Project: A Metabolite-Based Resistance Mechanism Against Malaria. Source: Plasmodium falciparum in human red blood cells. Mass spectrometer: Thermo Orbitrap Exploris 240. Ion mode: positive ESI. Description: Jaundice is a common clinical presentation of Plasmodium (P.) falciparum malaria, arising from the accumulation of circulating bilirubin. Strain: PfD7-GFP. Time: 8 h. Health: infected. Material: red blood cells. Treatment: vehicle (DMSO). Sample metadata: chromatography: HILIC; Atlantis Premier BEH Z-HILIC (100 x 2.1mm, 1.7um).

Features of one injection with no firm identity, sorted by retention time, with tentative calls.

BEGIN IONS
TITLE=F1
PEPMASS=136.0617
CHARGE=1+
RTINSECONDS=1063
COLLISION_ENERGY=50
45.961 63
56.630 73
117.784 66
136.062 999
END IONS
The ion is C5H6N5+. This scan alone may not settle the call.

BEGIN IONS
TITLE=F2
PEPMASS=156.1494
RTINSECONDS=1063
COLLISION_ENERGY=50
52.949 289
79.896 259
91.088 252
113.108 999 C6H13N2+ (C2H5N lost)
END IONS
Best ion formula, uncertain: C8H18N3+. Confidence 0.52.

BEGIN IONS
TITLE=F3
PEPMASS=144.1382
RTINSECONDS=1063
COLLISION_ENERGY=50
58.065 203 C3H8N+ (C5H10O lost)
72.081 999 C4H10N+ (C4H8O lost)
END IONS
Ion C8H18NO+, likely [M+H]+ of C8H17NO; structure open. Confidence 0.86. The spectrum may be mixed.

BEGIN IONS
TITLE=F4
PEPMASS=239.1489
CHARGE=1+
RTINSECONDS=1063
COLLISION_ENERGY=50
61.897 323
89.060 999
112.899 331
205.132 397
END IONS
Best ion formula, uncertain: C10H23O6+. This scan alone may not settle the call.

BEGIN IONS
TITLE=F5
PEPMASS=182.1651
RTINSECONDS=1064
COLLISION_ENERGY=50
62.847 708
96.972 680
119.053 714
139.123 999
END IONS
The ion is C10H20N3+. This scan alone may not settle the call. Much of the strong signal is not assigned to this ion.

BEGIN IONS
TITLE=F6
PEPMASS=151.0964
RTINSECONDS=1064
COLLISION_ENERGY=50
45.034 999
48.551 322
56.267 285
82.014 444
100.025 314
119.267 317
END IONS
[M+H]+ of C6H14O4; best candidate, uncertain: Triethylene glycol, OCCOCCOCCO. Much of the strong signal is not assigned to this ion. The spectrum may be mixed.

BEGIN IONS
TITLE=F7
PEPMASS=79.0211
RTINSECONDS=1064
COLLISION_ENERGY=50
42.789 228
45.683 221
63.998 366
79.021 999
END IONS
The ion is C2H7OS+. This scan alone may not settle the call.

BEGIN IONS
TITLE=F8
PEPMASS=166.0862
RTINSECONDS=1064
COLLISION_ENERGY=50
57.820 386
120.081 999 C8H10N+ (CH2O2 lost)
149.121 396
END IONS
Ion C9H12NO2+, likely [M+H]+ of C9H11NO2; structure open. This scan alone may not settle the call. Confidence 0.78.
Structure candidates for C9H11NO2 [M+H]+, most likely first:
  Phenylalanine, NC(Cc1ccccc1)C(=O)O, p=0.13
  something else, p=0.87

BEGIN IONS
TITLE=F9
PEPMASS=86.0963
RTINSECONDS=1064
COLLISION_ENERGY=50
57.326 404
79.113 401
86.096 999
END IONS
The ion is C5H12N+. This scan alone may not settle the call.

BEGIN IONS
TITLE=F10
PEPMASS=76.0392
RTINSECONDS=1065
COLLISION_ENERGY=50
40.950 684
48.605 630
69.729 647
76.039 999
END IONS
Best ion formula, uncertain: C2H6NO2+. This scan alone may not settle the call. Much of the strong signal is not assigned to this ion.

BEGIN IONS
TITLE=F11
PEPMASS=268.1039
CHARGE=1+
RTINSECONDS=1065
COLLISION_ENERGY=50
52.434 88
68.211 99
91.841 95
134.574 83
136.062 999 C5H6N5+ (C5H8O4 lost)
142.419 97
144.109 102
210.804 96
END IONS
Best ion formula, uncertain: C10H14N5O4+. Confidence 0.77.
Structure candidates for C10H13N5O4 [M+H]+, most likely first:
  2-(hydroxymethyl)-5-(2-imino-1H-purin-9-yl)oxolane-3,4-diol, N=c1nc2c(c[nH]1)ncn2C1OC(CO)C(O)C1O, p=0.14
  Adenosine, Nc1ncnc2c1ncn2C1OC(CO)C(O)C1O, p=0.04
  2-(6-aminopurin-9-yl)oxane-3,4,5-triol, Nc1ncnc2c1ncn2C1OCC(O)C(O)C1O, p=0.03
  something else, p=0.79

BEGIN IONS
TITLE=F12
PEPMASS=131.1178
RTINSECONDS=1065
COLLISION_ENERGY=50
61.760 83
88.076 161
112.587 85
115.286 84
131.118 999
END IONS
The ion is C6H15N2O+. This scan alone may not settle the call.

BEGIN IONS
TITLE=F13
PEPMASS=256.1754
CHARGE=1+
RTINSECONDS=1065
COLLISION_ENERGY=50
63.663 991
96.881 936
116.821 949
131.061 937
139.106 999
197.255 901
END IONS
Best ion formula, uncertain: C10H26NO6+. This ion alone may not settle the call. Much of the strong signal is not assigned to this ion.

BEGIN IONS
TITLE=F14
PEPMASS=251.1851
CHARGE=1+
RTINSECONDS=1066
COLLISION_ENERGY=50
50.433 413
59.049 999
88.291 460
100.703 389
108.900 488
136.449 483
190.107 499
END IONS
The ion is C12H27O5+. This scan alone may not settle the call. Much of the strong signal is not assigned to this ion.

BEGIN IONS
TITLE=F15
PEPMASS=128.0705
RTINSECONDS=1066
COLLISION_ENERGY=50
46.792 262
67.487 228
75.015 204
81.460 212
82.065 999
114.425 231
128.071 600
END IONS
The ion is C6H10NO2+. This scan alone may not settle the call.
